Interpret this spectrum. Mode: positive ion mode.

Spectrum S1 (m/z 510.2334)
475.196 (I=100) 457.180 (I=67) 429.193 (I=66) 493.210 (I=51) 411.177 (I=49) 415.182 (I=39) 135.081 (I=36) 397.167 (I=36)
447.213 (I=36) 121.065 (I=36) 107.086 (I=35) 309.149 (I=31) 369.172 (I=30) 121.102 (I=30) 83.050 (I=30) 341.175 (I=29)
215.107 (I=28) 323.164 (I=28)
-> The ion is C25H36NO10+. RT = 6.3 min.
Peaks:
  493.210 C25H33O10+
  447.213 C20H33NO10+•
  429.193 C24H29O7+
  397.167 C23H25O6+
  369.172 C22H25O5+
  215.107 C14H15O2+
  135.081 C9H11O+
  121.102 C9H13+
  121.065 C8H9O+
  107.086 C8H11+
  83.050 C5H7O+

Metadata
Source given for the study: environmental samples
Acquired on: Q Exactive
Preparation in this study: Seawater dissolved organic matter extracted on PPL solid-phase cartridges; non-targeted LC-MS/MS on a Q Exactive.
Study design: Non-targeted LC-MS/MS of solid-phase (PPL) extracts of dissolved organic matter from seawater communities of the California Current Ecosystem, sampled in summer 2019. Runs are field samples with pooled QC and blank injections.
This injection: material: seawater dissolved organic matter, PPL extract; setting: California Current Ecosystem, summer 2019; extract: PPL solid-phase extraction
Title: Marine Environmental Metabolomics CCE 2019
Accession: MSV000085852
